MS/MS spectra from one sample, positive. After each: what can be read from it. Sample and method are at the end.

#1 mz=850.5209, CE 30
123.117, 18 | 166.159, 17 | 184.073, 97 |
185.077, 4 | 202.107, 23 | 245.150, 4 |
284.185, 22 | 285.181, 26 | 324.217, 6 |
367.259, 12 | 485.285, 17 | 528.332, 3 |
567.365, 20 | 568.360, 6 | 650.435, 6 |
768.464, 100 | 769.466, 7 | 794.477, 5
Ion formula probably C46H77NO11P+. A better scan would help confirm this. Estimated probability 0.81. The spectrum may be mixed. Retention 3.5 min.
Fragment ions: m/z 123.117 C9H15+; m/z 166.159 C11H20N+; m/z 184.073 C5H15NO4P+; m/z 202.107 C9H16NO4+; m/z 284.185 C15H26NO4+; m/z 485.285 C22H46O9P+; m/z 567.365 C28H56O9P+; m/z 568.360 C27H55NO9P+

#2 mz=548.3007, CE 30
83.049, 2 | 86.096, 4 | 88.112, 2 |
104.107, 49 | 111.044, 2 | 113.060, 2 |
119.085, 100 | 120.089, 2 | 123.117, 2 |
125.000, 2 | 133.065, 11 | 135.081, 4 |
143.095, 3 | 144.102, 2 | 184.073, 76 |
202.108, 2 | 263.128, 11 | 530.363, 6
Candidate ion formulas, none certain: C33H42NO6+ 0.74. If C33H42NO6+: main product ions: 263.128 C15H19O4+, 133.065 C9H9O+, 119.085 C9H11+, 104.107 C5H14NO+, 86.096 C5H12N+. Retention 3.5 min.

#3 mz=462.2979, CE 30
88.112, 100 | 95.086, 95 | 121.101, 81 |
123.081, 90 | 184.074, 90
Ion formula probably C23H45NO6P+. This ion alone may not settle the call. Estimated probability 0.81. The spectrum may be mixed. Retention 3.5 min.
Fragment ions: m/z 88.112 C5H14N+; m/z 95.086 C7H11+; m/z 121.101 C9H13+; m/z 123.081 C8H11O+; m/z 184.074 C5H15NO4P+

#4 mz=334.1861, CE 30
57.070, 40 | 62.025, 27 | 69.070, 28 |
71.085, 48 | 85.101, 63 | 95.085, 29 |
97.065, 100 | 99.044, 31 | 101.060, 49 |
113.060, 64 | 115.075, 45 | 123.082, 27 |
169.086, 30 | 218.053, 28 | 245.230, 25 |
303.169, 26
Ion formula C15H28NO7+; adduct and structure open. A better scan would help confirm this. Estimated probability 0.93. Retention 3.5 min.
Fragment ions: m/z 57.070 C4H9+; m/z 69.070 C5H9+; m/z 71.085 C5H11+; m/z 85.101 C6H13+; m/z 95.085 C7H11+; m/z 97.065 C6H9O+; m/z 99.044 C5H7O2+; m/z 101.060 C5H9O2+; m/z 113.060 C6H9O2+; m/z 115.075 C6H11O2+; m/z 169.086 C9H13O3+

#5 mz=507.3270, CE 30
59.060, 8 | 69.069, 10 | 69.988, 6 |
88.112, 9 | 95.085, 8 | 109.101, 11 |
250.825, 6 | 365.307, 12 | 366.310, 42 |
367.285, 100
Ion formula C25H49NO7P+; adduct and structure open. Class: Glycerophospholipids. The selected precursor is its M+1 isotope peak. Estimated probability 0.96. Retention 3.5 min.

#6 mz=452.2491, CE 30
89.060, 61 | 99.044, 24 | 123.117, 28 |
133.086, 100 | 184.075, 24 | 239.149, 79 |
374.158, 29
Candidate ion formulas, none certain: C20H38NO10+ 0.86. If right, neutral C20H34O10, [M+NH4]+. If C20H38NO10+: peaks explained: 239.149 C10H23O6+, 184.075 C12H10NO+, 133.086 C6H13O3+, 123.117 C9H15+, 99.044 C5H7O2+, 89.060 C4H9O2+. The spectrum may be mixed. Retention 3.5 min.

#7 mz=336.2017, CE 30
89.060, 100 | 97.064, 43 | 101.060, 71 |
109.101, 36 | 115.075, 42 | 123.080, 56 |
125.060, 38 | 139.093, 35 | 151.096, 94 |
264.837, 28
Likely formula C15H26O7 ([M+NH4]+, ion C15H30NO7+). A better scan would help confirm this. Estimated probability 0.70. Retention 3.5 min.
Fragment ions: m/z 89.060 C4H9O2+; m/z 97.064 C6H9O+; m/z 101.060 C5H9O2+; m/z 109.101 C8H13+; m/z 115.075 C6H11O2+; m/z 123.080 C8H11O+; m/z 125.060 C7H9O2+; m/z 151.096 C6H15O4+

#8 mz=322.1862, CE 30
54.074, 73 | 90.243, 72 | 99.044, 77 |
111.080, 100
Ion formula C14H28NO7+; adduct and structure open. A better scan would help confirm this. Estimated probability 0.95. Retention 3.5 min.
Fragment ions: m/z 99.044 C5H7O2+; m/z 111.080 C7H11O+

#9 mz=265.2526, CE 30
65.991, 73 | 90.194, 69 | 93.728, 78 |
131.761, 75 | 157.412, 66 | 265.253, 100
Ion formula C18H33O+; adduct and structure open. A better scan would help confirm this. Much of the strong signal is not assigned to this ion. The spectrum may be mixed. Retention 3.5 min.

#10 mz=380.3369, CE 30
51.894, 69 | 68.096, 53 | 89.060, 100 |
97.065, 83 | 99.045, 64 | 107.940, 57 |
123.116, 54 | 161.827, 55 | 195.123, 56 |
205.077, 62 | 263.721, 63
[M+NH4]+ of C20H42O5; a weak lead is 3,6,9,12-Tetraoxatetracosan-1-ol, CCCCCCCCCCCCOCCOCCOCCOCCO or something close to it. Much of the strong signal is not assigned to this ion. The spectrum may be mixed. Retention 3.5 min.

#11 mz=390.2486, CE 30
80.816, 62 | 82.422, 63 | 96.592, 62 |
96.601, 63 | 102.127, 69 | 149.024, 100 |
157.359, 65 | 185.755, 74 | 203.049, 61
Ion formula probably C19H36NO7+. A better scan would help confirm this. Much of the strong signal is not assigned to this ion. Retention 3.5 min.

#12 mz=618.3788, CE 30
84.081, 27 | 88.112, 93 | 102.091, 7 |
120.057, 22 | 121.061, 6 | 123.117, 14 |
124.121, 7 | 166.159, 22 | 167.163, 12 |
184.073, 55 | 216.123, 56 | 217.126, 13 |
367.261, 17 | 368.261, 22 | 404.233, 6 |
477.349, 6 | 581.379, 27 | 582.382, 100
Small ions: 166.159 C11H20N+, 123.117 C9H15+, 102.091 C5H12NO+, 88.112 C5H14N+, 84.081 C5H10N+. The spectrum may be mixed. Retention 3.5 min.

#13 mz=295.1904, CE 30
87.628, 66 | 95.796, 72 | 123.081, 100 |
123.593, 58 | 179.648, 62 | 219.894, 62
Ion formula probably C17H27O4+. A better scan would help confirm this. Much of the strong signal is not assigned to this ion. The spectrum may be mixed. Retention 3.5 min.

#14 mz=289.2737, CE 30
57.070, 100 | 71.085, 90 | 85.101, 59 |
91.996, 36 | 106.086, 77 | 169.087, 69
Ion formula probably C17H37O3+. Estimated probability 0.72. Retention 3.5 min.
Fragment ions: m/z 57.070 C4H9+; m/z 71.085 C5H11+; m/z 85.101 C6H13+

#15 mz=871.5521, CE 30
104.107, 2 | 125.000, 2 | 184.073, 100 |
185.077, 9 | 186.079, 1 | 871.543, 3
Ion formula probably C46H81NO12P+. The selected precursor is its M+1 isotope peak. Estimated probability 0.81. Retention 3.5 min.

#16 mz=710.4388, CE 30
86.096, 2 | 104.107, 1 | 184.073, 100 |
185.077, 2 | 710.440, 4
A weak lead: PS O-32:6, C38H64NO9P, [M+H]+. A better scan would help confirm this. Estimated probability 0.67. Retention 3.5 min.
Fragment ions: m/z 184.073 C5H15NO4P+; m/z 710.440 C38H65NO9P+ (precursor)

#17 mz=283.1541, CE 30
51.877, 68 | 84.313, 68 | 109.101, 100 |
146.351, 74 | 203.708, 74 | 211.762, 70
Ion formula probably C15H23O5+. A better scan would help confirm this. Much of the strong signal is not assigned to this ion. The spectrum may be mixed. Retention 3.5 min.

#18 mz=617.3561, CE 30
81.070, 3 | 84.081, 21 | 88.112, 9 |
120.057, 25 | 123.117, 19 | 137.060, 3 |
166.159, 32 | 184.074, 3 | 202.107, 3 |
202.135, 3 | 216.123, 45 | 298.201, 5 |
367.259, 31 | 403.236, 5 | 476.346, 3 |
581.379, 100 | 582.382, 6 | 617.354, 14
Mass differences fit HCl to 581.379. Small ions: 166.159 C11H20N+, 123.117 C9H15+, 88.112 C5H14N+, 84.081 C5H10N+. Retention 3.5 min.

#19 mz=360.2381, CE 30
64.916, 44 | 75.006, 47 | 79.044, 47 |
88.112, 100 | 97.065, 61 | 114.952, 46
Ion formula probably C18H34NO6+. A better scan would help confirm this. Much of the strong signal is not assigned to this ion. The spectrum may be mixed. Retention 3.5 min.

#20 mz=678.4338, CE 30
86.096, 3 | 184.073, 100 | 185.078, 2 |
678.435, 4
A weak lead: PC 26:2;O2, C34H64NO10P, [M+H]+. Estimated probability 0.70. Retention 3.5 min.
Fragment ions: m/z 184.073 C5H15NO4P+; m/z 678.435 C34H65NO10P+ (precursor)

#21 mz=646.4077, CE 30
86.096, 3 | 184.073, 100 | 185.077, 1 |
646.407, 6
Ion formula probably C33H61NO9P+. Retention 3.5 min.
Fragment ions: m/z 184.073 C5H15NO4P+; m/z 646.407 C33H61NO9P+ (precursor)

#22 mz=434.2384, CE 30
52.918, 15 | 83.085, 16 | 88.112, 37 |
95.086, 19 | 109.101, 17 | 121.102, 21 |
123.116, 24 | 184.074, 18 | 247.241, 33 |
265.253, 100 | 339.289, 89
Small ions: 88.112 C5H14N+, 83.085 C6H11+. The spectrum may be mixed. Retention 3.5 min.

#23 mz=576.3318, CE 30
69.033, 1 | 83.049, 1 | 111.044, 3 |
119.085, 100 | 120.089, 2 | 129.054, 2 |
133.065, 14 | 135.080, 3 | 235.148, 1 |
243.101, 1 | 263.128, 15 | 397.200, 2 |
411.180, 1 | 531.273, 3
Candidate ion formulas, none certain: C35H46NO6+ 0.89. If C35H46NO6+: fragment formulas: 263.128 C15H19O4+, 133.065 C9H9O+, 119.085 C9H11+. Retention 3.5 min.

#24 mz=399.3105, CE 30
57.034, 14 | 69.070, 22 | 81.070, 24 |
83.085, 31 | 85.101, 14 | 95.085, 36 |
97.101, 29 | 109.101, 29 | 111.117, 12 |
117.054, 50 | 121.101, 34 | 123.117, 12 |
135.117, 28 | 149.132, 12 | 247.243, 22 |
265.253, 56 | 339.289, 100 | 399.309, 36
Ion formula probably C23H43O5+. Retention 3.5 min.
Fragment ions: m/z 57.034 C3H5O+; m/z 69.070 C5H9+; m/z 81.070 C6H9+; m/z 83.085 C6H11+; m/z 85.101 C6H13+; m/z 95.085 C7H11+; m/z 97.101 C7H13+; m/z 109.101 C8H13+; m/z 111.117 C8H15+; m/z 117.054 C5H9O3+; m/z 121.101 C9H13+; m/z 123.117 C9H15+; m/z 135.117 C10H15+; m/z 149.132 C11H17+; m/z 247.243 C18H31+; m/z 265.253 C18H33O+; m/z 339.289 C21H39O3+ loss of C2H4O2; m/z 399.309 C23H43O5+ (precursor)

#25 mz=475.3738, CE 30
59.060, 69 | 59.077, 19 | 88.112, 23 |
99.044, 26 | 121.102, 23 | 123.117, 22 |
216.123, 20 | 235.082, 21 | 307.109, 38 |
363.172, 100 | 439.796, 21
Ion formula probably C25H51N2O6+. This ion alone may not settle the call. Retention 3.5 min.

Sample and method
Species: Caenorhabditis elegans
Mass spectrometer: Thermo Orbitrap ID-X Tribrid
This injection: time: day 1 adult; genotype: osm-8(dr170) ptr-23(dr180) double mutant; method: positive mode lipidomics, C18; medium: NGM plates with OP50, 51 mM NaCl; material: whole worms (day 1 adults); chromatography: Reversed phase; Thermo Accucore Vanquish C18+ UHPLC (100 x 2.1mm, 1.5um)
Project: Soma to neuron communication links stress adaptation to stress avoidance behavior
